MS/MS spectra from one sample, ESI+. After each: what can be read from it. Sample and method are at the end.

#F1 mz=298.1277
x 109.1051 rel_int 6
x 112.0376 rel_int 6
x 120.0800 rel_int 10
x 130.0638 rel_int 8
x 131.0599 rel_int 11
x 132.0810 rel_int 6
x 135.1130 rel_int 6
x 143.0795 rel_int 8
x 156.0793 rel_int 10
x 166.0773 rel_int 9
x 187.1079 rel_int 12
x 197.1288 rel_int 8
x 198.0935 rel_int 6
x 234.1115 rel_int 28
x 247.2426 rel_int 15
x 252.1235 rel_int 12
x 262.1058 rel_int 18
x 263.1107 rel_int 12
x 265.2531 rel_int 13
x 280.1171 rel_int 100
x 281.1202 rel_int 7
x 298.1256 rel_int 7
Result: C14H20NO6+; most likely C14H19NO6 as [M+H]+. No structure assigned. This scan alone may not settle the call. RT = 43 s.
Peak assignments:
298.1256 C14H20NO6+ (precursor)
280.1171 C14H18NO5+ (H2O lost)
252.1235 C13H18NO4+ (CH2O2 lost)
234.1115 C13H16NO3+ (CH2O2 + H2O lost)
132.0810 C9H10N+
120.0800 C8H10N+
Candidates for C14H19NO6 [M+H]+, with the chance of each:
0.17 O=C(O)C(Cc1ccccc1)NCC1(O)OCC(O)C1O
0.14 O=C(O)C(Cc1ccccc1)NCC(=O)C(O)C(O)CO
0.69 none of these

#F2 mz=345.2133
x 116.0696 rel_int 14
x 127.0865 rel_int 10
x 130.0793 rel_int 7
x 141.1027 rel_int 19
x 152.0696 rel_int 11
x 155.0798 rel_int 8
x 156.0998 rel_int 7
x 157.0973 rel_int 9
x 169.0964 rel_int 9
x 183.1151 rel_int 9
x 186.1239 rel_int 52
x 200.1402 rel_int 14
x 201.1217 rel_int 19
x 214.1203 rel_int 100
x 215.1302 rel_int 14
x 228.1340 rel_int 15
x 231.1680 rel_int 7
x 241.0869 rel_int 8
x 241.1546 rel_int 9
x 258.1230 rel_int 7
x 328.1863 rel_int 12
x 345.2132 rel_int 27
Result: Best ion formula, uncertain: C15H29N4O5+. RT = 174 s.
Peak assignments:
345.2132 C15H29N4O5+ (precursor)
328.1863 C15H26N3O5+ (NH3 lost)
241.1546 C12H21N2O3+
228.1340 C10H18N3O3+
215.1302 C14H17NO+•
186.1239 C8H16N3O2+
169.0964 C8H13N2O2+
157.0973 C7H13N2O2+
152.0696 C8H10NO2+
141.1027 C7H13N2O+
127.0865 C6H11N2O+
116.0696 C5H10NO2+
Candidates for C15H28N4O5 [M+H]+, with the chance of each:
0.15 Asn-Val-Leu, CC(C)CC(NC(=O)C(NC(=O)C(N)CC(N)=O)C(C)C)C(=O)O
0.08 Asn-Val-Ile, CCC(C)C(NC(=O)C(NC(=O)C(N)CC(N)=O)C(C)C)C(=O)O
0.06 Val-Asn-Ile, CCC(C)C(NC(=O)C(CC(N)=O)NC(=O)C(N)C(C)C)C(=O)O
0.03 Val-Asn-Leu, CC(C)CC(NC(=O)C(CC(N)=O)NC(=O)C(N)C(C)C)C(=O)O
0.68 none of these

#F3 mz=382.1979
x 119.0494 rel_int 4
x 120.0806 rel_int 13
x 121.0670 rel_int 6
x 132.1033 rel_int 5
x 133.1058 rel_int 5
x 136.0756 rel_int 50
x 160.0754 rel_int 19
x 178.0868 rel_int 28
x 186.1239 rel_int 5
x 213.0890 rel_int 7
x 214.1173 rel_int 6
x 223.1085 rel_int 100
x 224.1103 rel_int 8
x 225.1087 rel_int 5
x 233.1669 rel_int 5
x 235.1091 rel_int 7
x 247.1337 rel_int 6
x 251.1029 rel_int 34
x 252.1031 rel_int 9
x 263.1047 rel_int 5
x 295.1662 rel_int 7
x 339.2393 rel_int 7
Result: Tentatively Ser-Tyr-Ile, CCC(C)C(NC(=O)C(Cc1ccc(O)cc1)NC(=O)C(N)CO)C(=O)O or a related isomer (C18H27N3O6, [M+H]+). RT = 198 s.
Peak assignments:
295.1662 C15H23N2O4+ (C3H5NO2 lost)
251.1029 C12H15N2O4+
247.1337 C15H19O3+
225.1087 C7H17N2O6+
223.1085 C11H15N2O3+
186.1239 C8H16N3O2+
178.0868 C10H12NO2+
160.0754 C10H10NO+
136.0756 C8H10NO+
120.0806 C8H10N+
119.0494 C8H7O+
Candidates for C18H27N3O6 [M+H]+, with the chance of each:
0.16 Ser-Tyr-Ile, CCC(C)C(NC(=O)C(Cc1ccc(O)cc1)NC(=O)C(N)CO)C(=O)O
0.13 Ser-Tyr-Leu, CC(C)CC(NC(=O)C(Cc1ccc(O)cc1)NC(=O)C(N)CO)C(=O)O
0.71 none of these

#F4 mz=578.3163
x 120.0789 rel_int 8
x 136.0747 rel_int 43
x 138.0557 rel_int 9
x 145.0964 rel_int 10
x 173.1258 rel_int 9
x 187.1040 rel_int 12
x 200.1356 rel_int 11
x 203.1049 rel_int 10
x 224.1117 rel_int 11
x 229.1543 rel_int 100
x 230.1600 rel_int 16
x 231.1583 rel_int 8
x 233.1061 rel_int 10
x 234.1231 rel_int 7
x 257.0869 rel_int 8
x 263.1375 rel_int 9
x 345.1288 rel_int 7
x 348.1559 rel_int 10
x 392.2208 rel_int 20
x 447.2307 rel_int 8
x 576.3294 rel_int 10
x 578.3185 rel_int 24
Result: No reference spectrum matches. No formula scored well. Small ions: 145.0964 C6H13N2O2+. RT = 217 s

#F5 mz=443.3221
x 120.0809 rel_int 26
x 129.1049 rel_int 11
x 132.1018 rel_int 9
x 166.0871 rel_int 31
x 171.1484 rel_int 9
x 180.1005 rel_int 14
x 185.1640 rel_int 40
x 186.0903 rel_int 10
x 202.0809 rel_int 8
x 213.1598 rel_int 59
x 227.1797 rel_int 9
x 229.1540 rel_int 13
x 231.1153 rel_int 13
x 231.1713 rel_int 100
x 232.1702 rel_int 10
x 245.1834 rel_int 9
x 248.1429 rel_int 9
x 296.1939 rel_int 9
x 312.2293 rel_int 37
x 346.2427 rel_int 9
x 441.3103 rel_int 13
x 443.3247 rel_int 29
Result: Best ion formula, uncertain: C22H43N4O5+. This scan alone may not settle the call. RT = 229 s.
Peak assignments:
443.3247 C22H43N4O5+ (precursor)
232.1702 C15H22NO+
229.1540 C11H21N2O3+
227.1797 C17H23+
213.1598 C11H21N2O2+
185.1640 C10H21N2O+
180.1005 C8H12N4O+•
171.1484 C9H19N2O+
166.0871 C9H12NO2+
132.1018 C6H14NO2+
120.0809 C8H10N+

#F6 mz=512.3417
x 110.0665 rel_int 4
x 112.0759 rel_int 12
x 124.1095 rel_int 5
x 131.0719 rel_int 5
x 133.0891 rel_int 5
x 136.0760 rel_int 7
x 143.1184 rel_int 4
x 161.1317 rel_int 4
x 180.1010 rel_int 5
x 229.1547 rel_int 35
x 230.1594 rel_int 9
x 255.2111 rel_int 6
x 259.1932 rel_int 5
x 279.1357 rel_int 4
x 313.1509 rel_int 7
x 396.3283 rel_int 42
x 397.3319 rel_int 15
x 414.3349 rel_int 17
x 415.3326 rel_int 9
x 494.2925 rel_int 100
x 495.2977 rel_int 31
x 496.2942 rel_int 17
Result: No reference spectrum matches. No formula scored well. Small ions: 136.0760 C8H10NO+, 112.0759 C6H10NO+. RT = 251 s

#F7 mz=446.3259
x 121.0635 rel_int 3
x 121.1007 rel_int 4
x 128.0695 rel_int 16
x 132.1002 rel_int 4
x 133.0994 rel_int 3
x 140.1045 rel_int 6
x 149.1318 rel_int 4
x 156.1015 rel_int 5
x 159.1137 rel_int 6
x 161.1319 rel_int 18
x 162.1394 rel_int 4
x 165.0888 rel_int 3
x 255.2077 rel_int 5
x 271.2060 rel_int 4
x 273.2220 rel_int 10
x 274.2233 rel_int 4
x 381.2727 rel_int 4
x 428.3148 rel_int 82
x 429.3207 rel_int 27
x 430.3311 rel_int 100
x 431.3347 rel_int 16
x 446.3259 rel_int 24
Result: Ion formula C27H44NO4+; adduct and structure open. RT = 267 s

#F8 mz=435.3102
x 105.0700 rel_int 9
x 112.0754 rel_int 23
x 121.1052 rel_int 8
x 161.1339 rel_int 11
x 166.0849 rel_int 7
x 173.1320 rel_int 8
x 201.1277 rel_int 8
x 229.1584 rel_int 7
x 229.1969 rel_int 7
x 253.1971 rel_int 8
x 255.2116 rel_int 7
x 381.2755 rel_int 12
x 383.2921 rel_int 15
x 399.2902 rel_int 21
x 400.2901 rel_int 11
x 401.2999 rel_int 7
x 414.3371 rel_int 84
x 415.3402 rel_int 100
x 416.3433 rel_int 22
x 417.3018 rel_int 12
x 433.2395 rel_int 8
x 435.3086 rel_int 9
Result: Best ion formula, uncertain: C26H43O5+. Some main peaks are unassigned, so the spectrum may be mixed. RT = 278 s

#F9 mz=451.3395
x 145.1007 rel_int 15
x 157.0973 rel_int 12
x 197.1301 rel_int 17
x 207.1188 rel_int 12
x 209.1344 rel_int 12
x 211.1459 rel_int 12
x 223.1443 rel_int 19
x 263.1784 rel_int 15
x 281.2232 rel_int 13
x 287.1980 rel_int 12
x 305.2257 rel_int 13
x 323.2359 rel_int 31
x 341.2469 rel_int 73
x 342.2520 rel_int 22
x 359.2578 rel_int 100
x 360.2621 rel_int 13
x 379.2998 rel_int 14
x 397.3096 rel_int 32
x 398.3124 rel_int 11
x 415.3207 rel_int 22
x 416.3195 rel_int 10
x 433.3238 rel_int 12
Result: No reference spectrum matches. No formula scored well. Small ions: 157.0973 C7H13N2O2+, 145.1007 C11H13+. RT = 301 s

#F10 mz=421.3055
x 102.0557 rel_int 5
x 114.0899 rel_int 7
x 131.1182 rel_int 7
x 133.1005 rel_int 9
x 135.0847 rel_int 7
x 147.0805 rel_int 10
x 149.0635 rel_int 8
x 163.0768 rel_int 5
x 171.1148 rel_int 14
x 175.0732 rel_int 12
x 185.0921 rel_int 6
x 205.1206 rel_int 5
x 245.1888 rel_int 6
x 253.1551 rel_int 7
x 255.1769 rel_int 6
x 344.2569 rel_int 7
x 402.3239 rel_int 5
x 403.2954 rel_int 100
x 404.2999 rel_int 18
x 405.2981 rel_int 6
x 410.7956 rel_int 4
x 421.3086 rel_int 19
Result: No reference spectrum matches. Candidate ion formulas, none certain: C24H41N2O4+ (score 0.94, explains 46%). If right, neutral C24H40N2O4, [M+H]+. If C24H41N2O4+: peaks explained: 403.2954 C24H39N2O3+, 344.2569 C22H34NO2+, 253.1551 C13H21N2O3+, 245.1888 C17H25O+, 185.0921 C8H13N2O3+, 147.0805 C10H11O+, 133.1005 C10H13+, 131.1182 C6H15N2O+, 102.0557 C4H8NO2+. Mass differences fit H2O to 403.2954. RT = 333 s

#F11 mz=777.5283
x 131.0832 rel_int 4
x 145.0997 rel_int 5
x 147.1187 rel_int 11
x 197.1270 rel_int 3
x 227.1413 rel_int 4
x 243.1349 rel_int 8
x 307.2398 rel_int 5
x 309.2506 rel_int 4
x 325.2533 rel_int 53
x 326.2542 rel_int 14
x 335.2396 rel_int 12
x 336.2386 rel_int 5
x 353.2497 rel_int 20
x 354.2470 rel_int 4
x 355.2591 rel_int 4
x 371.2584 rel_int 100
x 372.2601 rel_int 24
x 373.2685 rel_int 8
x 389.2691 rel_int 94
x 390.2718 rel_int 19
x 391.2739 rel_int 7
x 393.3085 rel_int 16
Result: Best ion formula, uncertain: C48H73O8+. Another ion of the same compound would help confirm this. RT = 345 s.
Peak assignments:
389.2691 C24H37O4+
371.2584 C24H35O3+
325.2533 C23H33O+

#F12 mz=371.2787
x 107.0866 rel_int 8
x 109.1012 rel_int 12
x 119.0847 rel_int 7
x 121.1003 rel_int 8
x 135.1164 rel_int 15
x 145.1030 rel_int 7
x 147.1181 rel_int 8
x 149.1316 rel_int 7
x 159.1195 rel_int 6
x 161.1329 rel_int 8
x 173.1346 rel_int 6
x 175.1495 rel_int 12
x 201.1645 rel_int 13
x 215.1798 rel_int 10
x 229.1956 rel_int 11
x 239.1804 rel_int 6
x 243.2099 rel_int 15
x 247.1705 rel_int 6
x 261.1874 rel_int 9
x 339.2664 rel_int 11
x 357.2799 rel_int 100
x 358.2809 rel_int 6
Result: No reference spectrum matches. No formula scored well. Small ions: 161.1329 C12H17+, 135.1164 C10H15+, 109.1012 C8H13+. RT = 360 s

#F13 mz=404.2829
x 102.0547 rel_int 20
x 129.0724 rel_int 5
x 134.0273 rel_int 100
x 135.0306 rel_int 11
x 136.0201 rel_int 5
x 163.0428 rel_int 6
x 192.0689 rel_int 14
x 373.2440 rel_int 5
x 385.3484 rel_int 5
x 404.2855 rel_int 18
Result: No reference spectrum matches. Candidate ion formulas, none certain: C21H42NO4S+ (score 0.72, explains 63%). If right, neutral C21H41NO4S, [M+H]+. If C21H42NO4S+: assigned ions: 192.0689 C7H14NO3S+, 163.0428 C6H11O3S+, 134.0273 C4H8NO2S+, 129.0724 C7H13S+, 102.0547 C4H8NO2+. RT = 418 s

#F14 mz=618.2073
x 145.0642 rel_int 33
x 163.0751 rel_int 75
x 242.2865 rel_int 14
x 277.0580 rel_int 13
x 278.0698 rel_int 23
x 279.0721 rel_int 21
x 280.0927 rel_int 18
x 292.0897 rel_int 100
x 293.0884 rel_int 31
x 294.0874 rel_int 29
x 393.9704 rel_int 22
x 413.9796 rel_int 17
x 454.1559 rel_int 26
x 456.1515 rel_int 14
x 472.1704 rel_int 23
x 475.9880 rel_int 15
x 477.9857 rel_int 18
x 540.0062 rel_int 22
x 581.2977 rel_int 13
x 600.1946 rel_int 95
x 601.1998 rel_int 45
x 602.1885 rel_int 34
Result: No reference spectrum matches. Candidate ion formulas, none certain: C28H38NNaO11P+ (score 0.44, explains 75%). Mass differences fit H2O to 600.1946. RT = 434 s

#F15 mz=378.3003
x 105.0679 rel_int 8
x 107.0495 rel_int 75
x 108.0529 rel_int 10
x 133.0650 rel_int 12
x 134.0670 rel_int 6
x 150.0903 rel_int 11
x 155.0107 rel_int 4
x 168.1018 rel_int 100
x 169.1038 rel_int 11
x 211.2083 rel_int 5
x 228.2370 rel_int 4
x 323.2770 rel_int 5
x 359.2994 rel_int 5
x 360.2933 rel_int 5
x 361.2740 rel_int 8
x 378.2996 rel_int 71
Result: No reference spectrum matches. Candidate ion formulas, none certain: C23H40NO3+ (score 0.95, explains 47%). If right, neutral C23H39NO3, [M+H]+. If C23H40NO3+: main product ions: 361.2740 C23H37O3+, 168.1018 C9H14NO2+, 150.0903 C9H12NO+, 133.0650 C9H9O+, 107.0495 C7H7O+. RT = 454 s

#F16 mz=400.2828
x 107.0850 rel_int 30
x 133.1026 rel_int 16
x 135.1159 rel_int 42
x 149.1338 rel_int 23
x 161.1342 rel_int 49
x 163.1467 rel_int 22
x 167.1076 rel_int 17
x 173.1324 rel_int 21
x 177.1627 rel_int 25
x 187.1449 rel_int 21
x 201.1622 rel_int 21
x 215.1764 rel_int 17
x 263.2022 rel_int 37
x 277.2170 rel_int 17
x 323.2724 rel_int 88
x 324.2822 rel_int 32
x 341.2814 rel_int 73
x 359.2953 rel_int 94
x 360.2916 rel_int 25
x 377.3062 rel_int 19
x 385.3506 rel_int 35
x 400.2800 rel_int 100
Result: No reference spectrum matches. No formula scored well. Small ions: 173.1324 C13H17+, 107.0850 C8H11+. RT = 454 s

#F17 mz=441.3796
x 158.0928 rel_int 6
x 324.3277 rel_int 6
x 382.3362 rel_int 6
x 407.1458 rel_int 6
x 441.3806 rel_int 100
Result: Best ion formula, uncertain: C24H49N4O3+. RT = 460 s

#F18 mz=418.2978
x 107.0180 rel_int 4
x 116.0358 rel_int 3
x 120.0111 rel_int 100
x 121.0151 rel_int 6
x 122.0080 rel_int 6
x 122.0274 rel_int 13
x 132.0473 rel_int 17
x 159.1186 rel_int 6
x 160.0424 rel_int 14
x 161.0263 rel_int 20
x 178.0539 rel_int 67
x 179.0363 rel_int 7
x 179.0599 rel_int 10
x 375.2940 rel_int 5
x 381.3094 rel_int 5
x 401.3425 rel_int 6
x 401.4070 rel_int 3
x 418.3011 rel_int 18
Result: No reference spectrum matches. Candidate ion formulas, none certain: C22H44NO4S+ (score 0.25, explains 70%). RT = 472 s

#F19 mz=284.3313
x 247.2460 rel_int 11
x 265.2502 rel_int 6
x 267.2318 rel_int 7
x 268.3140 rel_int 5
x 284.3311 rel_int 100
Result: Best ion formula, uncertain: C19H42N+. RT = 473 s

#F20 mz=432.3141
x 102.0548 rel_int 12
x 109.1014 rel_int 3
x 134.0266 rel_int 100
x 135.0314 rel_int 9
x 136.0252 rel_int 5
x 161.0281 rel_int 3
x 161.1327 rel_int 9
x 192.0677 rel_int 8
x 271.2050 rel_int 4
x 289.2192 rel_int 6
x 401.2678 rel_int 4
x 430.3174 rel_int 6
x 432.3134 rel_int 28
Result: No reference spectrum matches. Candidate ion formulas, none certain: C23H46NO4S+ (score 0.58, explains 64%). If right, neutral C23H45NO4S, [M+H]+. If C23H46NO4S+: fragment formulas: 289.2192 C16H33O2S+, 161.1327 C12H17+, 134.0266 C4H8NO2S+, 102.0548 C4H8NO2+. RT = 481 s

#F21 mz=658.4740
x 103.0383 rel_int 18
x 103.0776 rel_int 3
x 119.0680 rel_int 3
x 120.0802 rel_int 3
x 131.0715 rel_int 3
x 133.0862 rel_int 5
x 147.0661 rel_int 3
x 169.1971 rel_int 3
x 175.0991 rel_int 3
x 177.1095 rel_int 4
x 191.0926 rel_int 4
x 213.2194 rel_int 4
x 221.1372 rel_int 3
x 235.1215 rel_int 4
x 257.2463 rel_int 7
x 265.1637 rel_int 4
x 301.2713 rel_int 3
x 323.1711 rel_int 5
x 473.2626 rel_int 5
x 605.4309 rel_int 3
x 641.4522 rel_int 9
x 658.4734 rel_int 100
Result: Ion formula C32H68NO12+; adduct and structure open. RT = 490 s

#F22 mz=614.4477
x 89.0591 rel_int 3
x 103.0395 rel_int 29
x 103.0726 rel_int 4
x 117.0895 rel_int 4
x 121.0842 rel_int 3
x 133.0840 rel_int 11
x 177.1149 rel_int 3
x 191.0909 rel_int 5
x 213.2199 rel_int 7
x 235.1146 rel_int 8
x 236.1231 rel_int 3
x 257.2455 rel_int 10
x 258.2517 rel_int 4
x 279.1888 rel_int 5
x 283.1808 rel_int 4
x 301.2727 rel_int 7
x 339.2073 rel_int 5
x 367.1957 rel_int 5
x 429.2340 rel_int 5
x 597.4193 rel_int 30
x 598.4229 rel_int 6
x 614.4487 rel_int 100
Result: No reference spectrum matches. No formula scored well. Mass differences fit NH3 to 597.4193. Small ions: 103.0395 C4H7O3+, 89.0591 C4H9O2+. RT = 491 s

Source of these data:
Species: Homo sapiens
MS platform: maXis
Study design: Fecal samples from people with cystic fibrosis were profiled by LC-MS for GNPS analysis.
Material: feces
Clinical group: cystic fibrosis
Dataset: CF Fecal study
Keywords: cystic fibrosis, fecal
